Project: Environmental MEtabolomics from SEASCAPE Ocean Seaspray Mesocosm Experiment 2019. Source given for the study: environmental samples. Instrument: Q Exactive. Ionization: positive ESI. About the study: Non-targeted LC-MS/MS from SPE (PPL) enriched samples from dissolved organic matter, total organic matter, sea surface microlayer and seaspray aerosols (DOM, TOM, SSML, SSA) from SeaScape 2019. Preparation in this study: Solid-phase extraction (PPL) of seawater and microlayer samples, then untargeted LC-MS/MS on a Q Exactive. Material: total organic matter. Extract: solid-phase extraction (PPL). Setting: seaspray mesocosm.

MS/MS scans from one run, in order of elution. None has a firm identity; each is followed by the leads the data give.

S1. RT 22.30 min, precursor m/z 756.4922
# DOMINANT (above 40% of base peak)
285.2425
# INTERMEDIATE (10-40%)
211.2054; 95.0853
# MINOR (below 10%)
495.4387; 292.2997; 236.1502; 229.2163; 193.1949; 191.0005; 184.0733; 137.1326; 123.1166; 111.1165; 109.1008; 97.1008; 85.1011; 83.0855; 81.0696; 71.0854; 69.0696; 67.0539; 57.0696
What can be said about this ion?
Probably SQDG 28:0, C37H70O12S, as [M+NH4]+. Confidence 0.87.
Peak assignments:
- 57.0696 = C4H9+
- 71.0854 = C5H11+
- 81.0696 = C6H9+
- 85.1011 = C6H13+
- 95.0853 = C7H11+
- 97.1008 = C7H13+
- 109.1008 = C8H13+
- 123.1166 = C9H15+
- 191.0005 = C6H7O5S+
- 211.2054 = C14H27O+
- 229.2163 = C14H29O2+
- 285.2425 = C17H33O3+

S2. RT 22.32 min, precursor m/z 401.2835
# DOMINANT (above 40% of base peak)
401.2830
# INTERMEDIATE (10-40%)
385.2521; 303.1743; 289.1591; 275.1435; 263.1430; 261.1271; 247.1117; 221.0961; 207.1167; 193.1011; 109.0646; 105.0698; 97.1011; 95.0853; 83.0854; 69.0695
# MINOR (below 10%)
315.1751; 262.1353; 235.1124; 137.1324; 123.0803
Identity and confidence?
Ranked ion formulas (unconfirmed): C29H37O+ 0.89. Assuming C29H37O+: peaks explained: 385.2521 C28H33O+, 303.1743 C22H23O+, 289.1591 C21H21O+, 275.1435 C20H19O+, 263.1430 C19H19O+, 261.1271 C19H17O+, 247.1117 C18H15O+, 235.1124 C17H15O+, 221.0961 C16H13O+, 207.1167 C16H15+, 193.1011 C15H13+, 137.1324 C10H17+, 123.0803 C8H11O+, 109.0646 C7H9O+, 105.0698 C8H9+, 97.1011 C7H13+, 95.0853 C7H11+, 83.0854 C6H11+, 69.0695 C5H9+. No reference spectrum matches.

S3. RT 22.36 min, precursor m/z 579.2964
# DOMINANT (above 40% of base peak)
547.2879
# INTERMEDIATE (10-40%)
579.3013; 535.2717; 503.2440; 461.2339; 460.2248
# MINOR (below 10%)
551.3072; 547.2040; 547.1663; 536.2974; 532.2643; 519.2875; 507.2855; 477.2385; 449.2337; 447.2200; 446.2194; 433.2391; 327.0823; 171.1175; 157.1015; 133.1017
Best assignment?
The ion is C35H39N4O4+. This scan alone may not settle the call.

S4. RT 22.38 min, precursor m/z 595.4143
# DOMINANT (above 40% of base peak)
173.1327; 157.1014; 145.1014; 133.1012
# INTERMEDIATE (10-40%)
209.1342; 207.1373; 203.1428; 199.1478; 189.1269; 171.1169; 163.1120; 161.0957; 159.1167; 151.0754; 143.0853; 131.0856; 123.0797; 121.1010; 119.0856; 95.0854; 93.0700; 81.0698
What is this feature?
Ranked ion formulas (unconfirmed): C41H55O3+ 0.78. Top candidate: [M+H]+ of C41H54O3. Assuming C41H55O3+: main product ions: 207.1373 C13H19O2+, 203.1428 C14H19O+, 199.1478 C15H19+, 189.1269 C13H17O+, 173.1327 C13H17+, 171.1169 C13H15+, 163.1120 C11H15O+, 161.0957 C11H13O+, 159.1167 C12H15+, 157.1014 C12H13+, 151.0754 C9H11O2+, 145.1014 C11H13+, 143.0853 C11H11+, 133.1012 C10H13+, 131.0856 C10H11+, 123.0797 C8H11O+, 121.1010 C9H13+, 119.0856 C9H11+, 95.0854 C7H11+, 93.0700 C7H9+, 81.0698 C6H9+. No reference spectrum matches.

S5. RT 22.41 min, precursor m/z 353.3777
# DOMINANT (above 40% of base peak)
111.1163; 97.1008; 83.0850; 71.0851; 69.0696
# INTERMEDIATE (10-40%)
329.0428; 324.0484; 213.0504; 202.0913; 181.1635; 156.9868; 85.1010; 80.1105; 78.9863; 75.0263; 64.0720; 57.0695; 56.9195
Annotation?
A weak lead: FOH 24:1, C24H48O, [M+H]+. Confidence 0.53.
Peak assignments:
- 57.0695 = C4H9+
- 69.0696 = C5H9+
- 71.0851 = C5H11+
- 83.0850 = C6H11+
- 85.1010 = C6H13+
- 97.1008 = C7H13+
- 111.1163 = C8H15+

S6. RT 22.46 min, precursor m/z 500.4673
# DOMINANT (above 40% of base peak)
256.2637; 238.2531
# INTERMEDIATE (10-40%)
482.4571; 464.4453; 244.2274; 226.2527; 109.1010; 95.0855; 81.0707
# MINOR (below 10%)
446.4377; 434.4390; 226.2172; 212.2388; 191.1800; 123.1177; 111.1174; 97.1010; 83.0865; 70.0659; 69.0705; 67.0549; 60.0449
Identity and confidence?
Probably Cer 30:0;O3, C30H61NO4, as [M+H]+. Confidence 0.78.
Peak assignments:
- 60.0449 = C2H6NO+
- 69.0705 = C5H9+
- 81.0707 = C6H9+
- 95.0855 = C7H11+
- 97.1010 = C7H13+
- 109.1010 = C8H13+
- 226.2527 = C15H32N+
- 238.2531 = C16H32N+
- 244.2274 = C14H30NO2+
- 256.2637 = C16H34NO+
- 464.4453 = C30H58NO2+
- 482.4571 = C30H60NO3+

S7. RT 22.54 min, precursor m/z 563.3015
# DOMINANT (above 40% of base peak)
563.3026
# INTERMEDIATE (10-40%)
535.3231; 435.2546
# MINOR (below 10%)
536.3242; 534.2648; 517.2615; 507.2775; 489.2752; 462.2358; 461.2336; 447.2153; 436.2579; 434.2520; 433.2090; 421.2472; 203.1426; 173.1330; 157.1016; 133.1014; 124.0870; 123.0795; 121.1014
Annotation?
Small ions: 133.1014 C10H13+, 124.0870 C6H10N3+, 121.1014 C9H13+. No confident formula. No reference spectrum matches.

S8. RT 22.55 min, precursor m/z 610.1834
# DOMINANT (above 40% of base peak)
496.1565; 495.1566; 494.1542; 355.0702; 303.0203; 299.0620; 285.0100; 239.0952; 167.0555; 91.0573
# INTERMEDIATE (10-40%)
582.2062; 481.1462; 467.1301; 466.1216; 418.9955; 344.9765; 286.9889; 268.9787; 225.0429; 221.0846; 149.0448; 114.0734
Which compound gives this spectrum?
Likely siloxane background ion. Confidence 0.95.

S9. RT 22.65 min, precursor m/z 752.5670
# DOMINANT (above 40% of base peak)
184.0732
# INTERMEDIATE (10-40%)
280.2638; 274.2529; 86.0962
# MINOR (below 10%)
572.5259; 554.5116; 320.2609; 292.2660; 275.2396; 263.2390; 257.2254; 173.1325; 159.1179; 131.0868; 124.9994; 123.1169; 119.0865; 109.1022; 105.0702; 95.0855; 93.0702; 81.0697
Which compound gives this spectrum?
Small ions: 95.0855 C7H11+, 86.0962 C5H12N+, 81.0697 C6H9+. No confident formula. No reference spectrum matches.

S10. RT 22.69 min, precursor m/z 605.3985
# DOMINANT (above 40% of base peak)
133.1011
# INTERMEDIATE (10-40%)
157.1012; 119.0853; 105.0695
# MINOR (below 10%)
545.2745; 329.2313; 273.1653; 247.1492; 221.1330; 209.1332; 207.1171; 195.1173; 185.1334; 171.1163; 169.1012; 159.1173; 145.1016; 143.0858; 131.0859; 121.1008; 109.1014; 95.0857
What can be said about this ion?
Ion formula probably C42H53O3+. Confidence 0.77.
Peak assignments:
- 95.0857 = C7H11+
- 105.0695 = C8H9+
- 109.1014 = C8H13+
- 119.0853 = C9H11+
- 121.1008 = C9H13+
- 131.0859 = C10H11+
- 133.1011 = C10H13+
- 143.0858 = C11H11+
- 145.1016 = C11H13+
- 157.1012 = C12H13+
- 159.1173 = C12H15+
- 169.1012 = C13H13+
- 171.1163 = C13H15+
- 195.1173 = C15H15+
- 207.1171 = C16H15+
- 209.1332 = C16H17+
- 221.1330 = C17H17+

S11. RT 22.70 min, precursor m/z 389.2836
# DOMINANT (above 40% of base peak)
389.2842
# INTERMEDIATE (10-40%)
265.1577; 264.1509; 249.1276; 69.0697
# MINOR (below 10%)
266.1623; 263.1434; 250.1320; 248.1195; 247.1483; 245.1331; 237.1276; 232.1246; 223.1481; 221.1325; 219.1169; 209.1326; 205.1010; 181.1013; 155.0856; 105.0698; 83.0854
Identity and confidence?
Ranked ion formulas (unconfirmed): C28H37O+ 0.89. Assuming C28H37O+: assigned ions: 265.1577 C19H21O+, 263.1434 C19H19O+, 249.1276 C18H17O+, 247.1483 C19H19+, 245.1331 C19H17+, 237.1276 C17H17O+, 223.1481 C17H19+, 221.1325 C17H17+, 219.1169 C17H15+, 209.1326 C16H17+, 205.1010 C16H13+, 181.1013 C14H13+, 155.0856 C12H11+, 105.0698 C8H9+, 83.0854 C6H11+, 69.0697 C5H9+. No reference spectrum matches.

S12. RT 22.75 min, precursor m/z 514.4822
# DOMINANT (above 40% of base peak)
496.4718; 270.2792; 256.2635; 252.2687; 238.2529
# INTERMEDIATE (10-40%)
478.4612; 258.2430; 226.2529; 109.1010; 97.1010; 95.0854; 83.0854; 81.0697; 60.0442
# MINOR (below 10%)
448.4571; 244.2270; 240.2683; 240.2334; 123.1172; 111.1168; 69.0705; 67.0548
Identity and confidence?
A weak lead: Cer 31:0;O3, C31H63NO4, [M+H]+. Confidence 0.61.
Peak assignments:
- 60.0442 = C2H6NO+
- 67.0548 = C5H7+
- 69.0705 = C5H9+
- 81.0697 = C6H9+
- 83.0854 = C6H11+
- 95.0854 = C7H11+
- 97.1010 = C7H13+
- 109.1010 = C8H13+
- 111.1168 = C8H15+
- 123.1172 = C9H15+
- 226.2529 = C15H32N+
- 238.2529 = C16H32N+
- 240.2683 = C16H34N+
- 244.2270 = C14H30NO2+
- 252.2687 = C17H34N+
- 256.2635 = C16H34NO+
- 258.2430 = C15H32NO2+
- 270.2792 = C17H36NO+
- 478.4612 = C31H60NO2+
- 496.4718 = C31H62NO3+

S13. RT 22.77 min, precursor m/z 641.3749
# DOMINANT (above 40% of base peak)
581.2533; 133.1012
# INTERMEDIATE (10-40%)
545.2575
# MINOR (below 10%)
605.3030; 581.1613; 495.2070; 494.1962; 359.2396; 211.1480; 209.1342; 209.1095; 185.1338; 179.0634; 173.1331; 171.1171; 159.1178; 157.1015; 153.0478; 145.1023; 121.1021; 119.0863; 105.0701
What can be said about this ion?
Small ions: 171.1171 C13H15+, 157.1015 C12H13+, 133.1012 C10H13+. No confident formula. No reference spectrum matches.

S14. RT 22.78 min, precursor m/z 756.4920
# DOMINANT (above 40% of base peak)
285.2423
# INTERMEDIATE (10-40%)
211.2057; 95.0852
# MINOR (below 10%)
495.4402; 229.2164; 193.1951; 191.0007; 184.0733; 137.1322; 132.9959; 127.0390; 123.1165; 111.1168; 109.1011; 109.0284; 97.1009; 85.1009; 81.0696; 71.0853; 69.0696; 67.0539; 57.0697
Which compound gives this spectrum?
Probably SQDG 28:0, C37H70O12S, as [M+NH4]+. Confidence 0.88.
Peak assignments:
- 71.0853 = C5H11+
- 81.0696 = C6H9+
- 85.1009 = C6H13+
- 95.0852 = C7H11+
- 109.1011 = C8H13+
- 123.1165 = C9H15+
- 191.0007 = C6H7O5S+
- 211.2057 = C14H27O+
- 229.2164 = C14H29O2+
- 285.2423 = C17H33O3+
- 495.4402 = C31H59O4+

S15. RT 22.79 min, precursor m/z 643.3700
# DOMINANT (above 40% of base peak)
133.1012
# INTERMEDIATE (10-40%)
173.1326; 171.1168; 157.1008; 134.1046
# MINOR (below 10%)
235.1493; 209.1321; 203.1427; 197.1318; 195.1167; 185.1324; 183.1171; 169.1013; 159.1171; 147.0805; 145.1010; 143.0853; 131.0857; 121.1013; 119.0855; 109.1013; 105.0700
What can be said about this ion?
Small ions: 173.1326 C13H17+, 171.1168 C13H15+, 169.1013 C13H13+, 159.1171 C12H15+, 157.1008 C12H13+, 145.1010 C11H13+, 143.0853 C11H11+, 133.1012 C10H13+, 131.0857 C10H11+, 121.1013 C9H13+, 119.0855 C9H11+, 109.1013 C8H13+, 105.0700 C8H9+. Ranked ion formulas (unconfirmed): C33H55O12+ 0.14. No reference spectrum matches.

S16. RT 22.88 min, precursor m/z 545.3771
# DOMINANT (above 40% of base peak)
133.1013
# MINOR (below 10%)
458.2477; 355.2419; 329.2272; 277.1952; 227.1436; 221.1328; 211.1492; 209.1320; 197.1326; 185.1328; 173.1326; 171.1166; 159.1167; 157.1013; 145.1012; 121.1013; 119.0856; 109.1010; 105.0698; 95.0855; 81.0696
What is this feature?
C40H49O+; most likely C40H48O as [M+H]+. No structure assigned. Confidence 0.74.
Peak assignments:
- 81.0696 = C6H9+
- 95.0855 = C7H11+
- 119.0856 = C9H11+
- 121.1013 = C9H13+
- 133.1013 = C10H13+
- 145.1012 = C11H13+
- 157.1013 = C12H13+
- 159.1167 = C12H15+
- 171.1166 = C13H15+
- 173.1326 = C13H17+
- 185.1328 = C14H17+
- 197.1326 = C15H17+
- 209.1320 = C16H17+
- 221.1328 = C17H17+
- 227.1436 = C16H19O+
- 355.2419 = C27H31+

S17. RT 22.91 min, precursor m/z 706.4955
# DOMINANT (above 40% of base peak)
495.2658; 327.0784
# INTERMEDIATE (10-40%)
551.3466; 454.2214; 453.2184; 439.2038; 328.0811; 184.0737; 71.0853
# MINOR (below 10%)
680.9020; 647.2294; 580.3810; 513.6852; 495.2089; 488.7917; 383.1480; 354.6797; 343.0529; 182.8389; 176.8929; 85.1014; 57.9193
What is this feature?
Small ions: 85.1014 C6H13+, 71.0853 C5H11+. No confident formula. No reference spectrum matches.

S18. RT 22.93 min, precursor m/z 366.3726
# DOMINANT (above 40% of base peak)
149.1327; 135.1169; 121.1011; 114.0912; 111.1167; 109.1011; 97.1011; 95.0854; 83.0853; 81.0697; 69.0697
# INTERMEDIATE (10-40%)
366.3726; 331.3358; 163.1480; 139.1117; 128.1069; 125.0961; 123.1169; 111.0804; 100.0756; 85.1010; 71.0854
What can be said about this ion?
A weak lead: FA 24:1 amide, C24H47NO, [M+H]+. Confidence 0.54.
Peak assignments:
- 69.0697 = C5H9+
- 71.0854 = C5H11+
- 81.0697 = C6H9+
- 83.0853 = C6H11+
- 85.1010 = C6H13+
- 95.0854 = C7H11+
- 97.1011 = C7H13+
- 100.0756 = C5H10NO+
- 109.1011 = C8H13+
- 111.0804 = C7H11O+
- 111.1167 = C8H15+
- 114.0912 = C6H12NO+
- 121.1011 = C9H13+
- 123.1169 = C9H15+
- 125.0961 = C8H13O+
- 128.1069 = C7H14NO+
- 135.1169 = C10H15+
- 139.1117 = C9H15O+
- 149.1327 = C11H17+
- 163.1480 = C12H19+
- 331.3358 = C24H43+
- 366.3726 = precursor

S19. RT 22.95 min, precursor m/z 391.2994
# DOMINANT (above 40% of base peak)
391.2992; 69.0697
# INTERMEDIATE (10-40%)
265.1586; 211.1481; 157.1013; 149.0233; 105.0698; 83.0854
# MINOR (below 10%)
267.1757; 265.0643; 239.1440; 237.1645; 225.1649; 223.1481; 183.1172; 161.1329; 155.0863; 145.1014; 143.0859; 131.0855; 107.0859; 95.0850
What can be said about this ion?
Small ions: 157.1013 C12H13+, 145.1014 C11H13+, 131.0855 C10H11+, 107.0859 C8H11+, 105.0698 C8H9+, 95.0850 C7H11+, 83.0854 C6H11+, 69.0697 C5H9+. No confident formula. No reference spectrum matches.

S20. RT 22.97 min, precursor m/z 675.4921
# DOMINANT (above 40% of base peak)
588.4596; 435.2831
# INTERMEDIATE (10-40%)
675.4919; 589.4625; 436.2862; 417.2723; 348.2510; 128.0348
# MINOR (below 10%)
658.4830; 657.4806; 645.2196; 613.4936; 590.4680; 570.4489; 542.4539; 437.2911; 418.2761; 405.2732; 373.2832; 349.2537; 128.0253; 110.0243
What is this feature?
[M+Na]+ of C37H68N2O7; a weak lead is CC(C)CCCCCCCC=CCCC(=O)OC(CCCCCCCCCCCC(C)C)CC(=O)NCC(=O)NC(CO)C(=O)O or something close to it. Class: Carboxylic acids and derivatives. Confidence 0.52.
Peak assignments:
- 128.0348 = C5H6NO3+
- 348.2510 = C19H35NNaO3+
- 373.2832 = C21H38N2NaO2+
- 417.2723 = C22H38N2NaO4+
- 435.2831 = C22H40N2NaO5+
- 542.4539 = C33H61NNaO3+
- 570.4489 = C34H61NNaO4+
- 588.4596 = C34H63NNaO5+
- 657.4806 = C37H66N2NaO6+
- 675.4919 = precursor
Candidates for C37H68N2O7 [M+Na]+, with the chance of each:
- CC(C)CCCCCCCC=CCCC(=O)OC(CCCCCCCCCCCC(C)C)CC(=O)NCC(=O)NC(CO)C(=O)O, p=0.41
- CCCCCC=CCCCCCCCC(=O)OC(CCCCCCCC)CCCCCCCC(=O)NCC(=O)NC(CO)C(=O)O, p=0.10
- CCCCCC=CCCCCCCCC(=O)OC(CCCCCCC)CCCCCCCCC(=O)NCC(=O)NC(CO)C(=O)O (in silico), p=0.04
- something else, p=0.45

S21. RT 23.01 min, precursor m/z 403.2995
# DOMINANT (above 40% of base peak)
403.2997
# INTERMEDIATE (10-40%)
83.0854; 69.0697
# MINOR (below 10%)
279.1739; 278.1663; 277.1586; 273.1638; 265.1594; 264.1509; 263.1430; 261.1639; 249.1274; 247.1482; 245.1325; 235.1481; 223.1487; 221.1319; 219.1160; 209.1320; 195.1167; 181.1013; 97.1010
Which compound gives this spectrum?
Ranked ion formulas (unconfirmed): C29H39O+ 0.87. Assuming C29H39O+: fragments: 279.1739 C20H23O+, 277.1586 C20H21O+, 273.1638 C21H21+, 265.1594 C19H21O+, 263.1430 C19H19O+, 261.1639 C20H21+, 249.1274 C18H17O+, 247.1482 C19H19+, 245.1325 C19H17+, 235.1481 C18H19+, 223.1487 C17H19+, 221.1319 C17H17+, 219.1160 C17H15+, 209.1320 C16H17+, 195.1167 C15H15+, 181.1013 C14H13+, 97.1010 C7H13+, 83.0854 C6H11+, 69.0697 C5H9+. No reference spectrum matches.

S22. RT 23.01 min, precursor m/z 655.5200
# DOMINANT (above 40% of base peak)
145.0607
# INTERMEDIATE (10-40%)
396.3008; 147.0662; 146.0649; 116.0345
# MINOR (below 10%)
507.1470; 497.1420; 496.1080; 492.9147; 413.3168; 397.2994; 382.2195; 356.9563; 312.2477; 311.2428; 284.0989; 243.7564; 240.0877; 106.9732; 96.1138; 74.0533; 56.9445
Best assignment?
Small ions: 145.0607 C5H9N2O3+, 116.0345 C4H6NO3+. No confident formula. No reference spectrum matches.
